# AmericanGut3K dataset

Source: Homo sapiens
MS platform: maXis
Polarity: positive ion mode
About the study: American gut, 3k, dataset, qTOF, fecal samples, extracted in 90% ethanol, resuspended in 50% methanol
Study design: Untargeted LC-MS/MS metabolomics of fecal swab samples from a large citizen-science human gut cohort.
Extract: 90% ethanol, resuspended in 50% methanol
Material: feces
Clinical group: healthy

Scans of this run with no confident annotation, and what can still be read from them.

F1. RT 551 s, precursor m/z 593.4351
strong (>30%): 117.090 [C6H13O2+] 175.132 [C9H19O3+] 233.174 [C12H25O4+] 310.308 [C20H40NO+]
medium (5-30%): 87.044 [C4H7O2+] 115.073 186.123 204.159 [C10H22NO3+] 215.146 591.470
A weak lead: HexCer 24:1;O3, C30H57NO9, [M+NH4]+. This scan alone may not settle the call. Estimated probability 0.53.

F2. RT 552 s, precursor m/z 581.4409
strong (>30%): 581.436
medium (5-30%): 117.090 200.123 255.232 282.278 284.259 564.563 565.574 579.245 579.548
Best ion formula, uncertain: C32H62NaO7+. This scan alone may not settle the call.

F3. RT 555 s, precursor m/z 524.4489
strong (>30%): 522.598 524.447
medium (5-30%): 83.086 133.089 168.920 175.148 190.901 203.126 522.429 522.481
By mass alone: 83.086 C6H11+. No formula scored well. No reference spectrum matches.

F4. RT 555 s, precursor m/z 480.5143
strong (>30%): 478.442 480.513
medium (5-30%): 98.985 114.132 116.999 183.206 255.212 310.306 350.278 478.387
Best ion formula, uncertain: C32H66NO+. This scan alone may not settle the call.

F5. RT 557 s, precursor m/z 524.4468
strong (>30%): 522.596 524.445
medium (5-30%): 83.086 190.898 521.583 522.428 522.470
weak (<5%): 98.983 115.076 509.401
By mass alone: 115.076 C6H11O2+, 83.086 C6H11+. No formula scored well. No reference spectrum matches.

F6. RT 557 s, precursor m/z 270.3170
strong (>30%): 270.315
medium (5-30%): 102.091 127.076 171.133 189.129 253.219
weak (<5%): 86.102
Best ion formula, uncertain: C18H40N+. This scan alone may not settle the call.

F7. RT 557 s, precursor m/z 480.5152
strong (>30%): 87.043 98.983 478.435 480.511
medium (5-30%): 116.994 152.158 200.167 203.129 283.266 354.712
Best ion formula, uncertain: C32H66NO+. This scan alone may not settle the call. Some main peaks are unassigned, so the spectrum may be mixed.

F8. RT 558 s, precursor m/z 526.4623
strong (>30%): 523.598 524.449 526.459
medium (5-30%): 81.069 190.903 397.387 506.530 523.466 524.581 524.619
Best ion formula, uncertain: C35H60NO2+. This scan alone may not settle the call.

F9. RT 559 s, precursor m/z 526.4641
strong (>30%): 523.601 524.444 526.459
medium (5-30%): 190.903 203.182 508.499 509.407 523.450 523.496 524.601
Best ion formula, uncertain: C35H60NO2+. This scan alone may not settle the call.

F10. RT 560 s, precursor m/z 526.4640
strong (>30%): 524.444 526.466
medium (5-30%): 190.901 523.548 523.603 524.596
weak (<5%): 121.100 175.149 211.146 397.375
By mass alone: 121.100 C9H13+. No formula scored well. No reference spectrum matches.

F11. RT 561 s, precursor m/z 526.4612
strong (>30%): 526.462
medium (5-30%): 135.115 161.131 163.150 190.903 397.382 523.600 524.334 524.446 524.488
Best ion formula, uncertain: C35H60NO2+.

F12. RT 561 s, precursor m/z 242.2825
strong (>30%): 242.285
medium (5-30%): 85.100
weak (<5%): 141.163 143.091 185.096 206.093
The ion is C16H36N+. This scan alone may not settle the call.

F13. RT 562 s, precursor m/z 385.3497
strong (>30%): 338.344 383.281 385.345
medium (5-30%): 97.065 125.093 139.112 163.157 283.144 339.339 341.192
By mass alone: 139.112 C9H15O+. No formula scored well. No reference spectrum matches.

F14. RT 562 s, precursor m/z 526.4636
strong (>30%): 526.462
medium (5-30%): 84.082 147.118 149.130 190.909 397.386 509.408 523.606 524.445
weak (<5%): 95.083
Best ion formula, uncertain: C35H60NO2+. This scan alone may not settle the call.

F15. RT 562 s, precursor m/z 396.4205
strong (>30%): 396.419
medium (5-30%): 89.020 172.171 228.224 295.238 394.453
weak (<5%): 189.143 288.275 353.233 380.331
The ion is C26H54NO+. This scan alone may not settle the call.

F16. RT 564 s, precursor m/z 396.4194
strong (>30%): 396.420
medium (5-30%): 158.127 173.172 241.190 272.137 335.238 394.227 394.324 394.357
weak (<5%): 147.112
Best ion formula, uncertain: C26H54NO+. This scan alone may not settle the call.

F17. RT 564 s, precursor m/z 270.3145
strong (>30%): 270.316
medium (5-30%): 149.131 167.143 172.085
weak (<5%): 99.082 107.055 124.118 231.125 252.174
Best ion formula, uncertain: C18H40N+.

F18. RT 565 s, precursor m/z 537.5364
strong (>30%): 282.280 [C18H36NO+] 537.534 [C34H69N2O2+ precursor]
medium (5-30%): 87.043 [C4H7O2+] 112.086 198.907 203.128 281.288 283.283 299.306 [C18H39N2O+] 535.335
Best ion formula, uncertain: C34H69N2O2+. Class: Fatty Acyls. Estimated probability 0.60.
Structure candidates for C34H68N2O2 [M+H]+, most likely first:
N-[2-(hexadecanoylamino)ethyl]hexadecanamide, CCCCCCCCCCCCCCCC(=O)NCCNC(=O)CCCCCCCCCCCCCCC: 0.37
none of these: 0.63

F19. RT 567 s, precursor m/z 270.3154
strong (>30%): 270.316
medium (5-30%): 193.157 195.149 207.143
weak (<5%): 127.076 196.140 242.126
Best ion formula, uncertain: C18H40N+.

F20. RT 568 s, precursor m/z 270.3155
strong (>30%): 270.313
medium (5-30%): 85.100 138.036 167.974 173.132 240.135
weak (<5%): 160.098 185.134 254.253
The ion is C18H40N+.

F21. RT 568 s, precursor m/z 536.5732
strong (>30%): 282.277 [C18H36NO+] 536.576 [C36H74NO+ precursor]
medium (5-30%): 100.076 [C5H10NO+] 102.128 [C6H16N+] 270.277 [C17H36NO+] 281.296 283.283 299.307 533.546 534.541
Best ion formula, uncertain: C36H74NO+. This scan alone may not settle the call. Estimated probability 0.80.
Structure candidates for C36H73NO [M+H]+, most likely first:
N-octadecyloctadecan-1-imine oxide, CCCCCCCCCCCCCCCCCC=[N+]([O-])CCCCCCCCCCCCCCCCCC: 0.10
N-octadecyloctadecanamide, CCCCCCCCCCCCCCCCCCNC(=O)CCCCCCCCCCCCCCCCC: 0.06
none of these: 0.84

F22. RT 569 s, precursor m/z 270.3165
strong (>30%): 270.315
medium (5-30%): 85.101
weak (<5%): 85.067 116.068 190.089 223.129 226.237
Best ion formula, uncertain: C18H40N+.

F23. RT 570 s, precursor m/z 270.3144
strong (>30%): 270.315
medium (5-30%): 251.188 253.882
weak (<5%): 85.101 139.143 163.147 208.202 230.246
The ion is C18H40N+. This scan alone may not settle the call.

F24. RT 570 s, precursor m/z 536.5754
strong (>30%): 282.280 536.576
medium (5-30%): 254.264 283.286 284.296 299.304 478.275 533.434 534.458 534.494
Best ion formula, uncertain: C36H74NO+.

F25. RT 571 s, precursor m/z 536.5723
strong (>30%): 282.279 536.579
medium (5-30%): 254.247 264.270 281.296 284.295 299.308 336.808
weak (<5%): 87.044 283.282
Best ion formula, uncertain: C36H74NO+. This scan alone may not settle the call.

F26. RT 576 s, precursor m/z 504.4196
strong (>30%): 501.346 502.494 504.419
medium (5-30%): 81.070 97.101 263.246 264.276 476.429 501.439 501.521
By mass alone: 97.101 C7H13+, 81.070 C6H9+. No formula scored well. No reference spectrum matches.

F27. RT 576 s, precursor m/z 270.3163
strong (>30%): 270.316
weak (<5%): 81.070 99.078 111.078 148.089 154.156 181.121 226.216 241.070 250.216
Best ion formula, uncertain: C18H40N+.

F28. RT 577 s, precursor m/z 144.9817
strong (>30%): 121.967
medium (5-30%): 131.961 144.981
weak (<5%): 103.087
Best ion formula, uncertain: C2H7ClO3P+. Some main peaks are unassigned, so the spectrum may be mixed.

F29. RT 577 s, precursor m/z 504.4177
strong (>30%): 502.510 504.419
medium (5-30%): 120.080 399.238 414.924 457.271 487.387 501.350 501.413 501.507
By mass alone: 120.080 C8H10N+. Possible markers: 120.080 (phenylalanine immonium). No formula scored well. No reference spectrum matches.

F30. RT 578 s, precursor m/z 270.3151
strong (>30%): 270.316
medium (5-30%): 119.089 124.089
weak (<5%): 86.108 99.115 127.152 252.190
Best ion formula, uncertain: C18H40N+. This scan alone may not settle the call.

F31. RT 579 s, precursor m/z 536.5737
strong (>30%): 282.279 [C18H36NO+] 536.577 [C36H74NO+ precursor]
medium (5-30%): 281.295 284.293 [C18H38NO+] 299.304
weak (<5%): 283.276 300.270 326.359 516.362 533.362
Best ion formula, uncertain: C36H74NO+. This scan alone may not settle the call. Estimated probability 0.82.
Structure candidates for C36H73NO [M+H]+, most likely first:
N-octadecyloctadecan-1-imine oxide, CCCCCCCCCCCCCCCCCC=[N+]([O-])CCCCCCCCCCCCCCCCCC: 0.09
N-octadecyloctadecanamide, CCCCCCCCCCCCCCCCCCNC(=O)CCCCCCCCCCCCCCCCC: 0.04
none of these: 0.87

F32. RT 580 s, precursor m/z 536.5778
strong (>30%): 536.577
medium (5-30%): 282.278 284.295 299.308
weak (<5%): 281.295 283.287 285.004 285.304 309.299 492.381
Best ion formula, uncertain: C36H74NO+.

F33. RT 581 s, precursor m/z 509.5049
strong (>30%): 254.248 [C16H32NO+] 282.279 [C18H36NO+] 509.504 [C32H65N2O2+ precursor]
medium (5-30%): 253.266 271.274 [C16H35N2O+] 272.280 281.298 283.280 299.302 507.327
Best ion formula, uncertain: C32H65N2O2+. This scan alone may not settle the call. Estimated probability 0.78.
Structure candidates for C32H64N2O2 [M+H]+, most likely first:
N-[2-(tetradecanoylamino)ethyl]hexadecanamide, CCCCCCCCCCCCCCCC(=O)NCCNC(=O)CCCCCCCCCCCCC: 0.09
N-[4-(tetradecanoylamino)butyl]tetradecanamide, CCCCCCCCCCCCCC(=O)NCCCCNC(=O)CCCCCCCCCCCCC: 0.03
none of these: 0.88

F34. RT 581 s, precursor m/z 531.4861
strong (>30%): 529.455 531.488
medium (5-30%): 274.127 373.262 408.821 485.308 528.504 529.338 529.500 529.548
The ion is C32H64N2NaO2+. This ion alone may not settle the call.
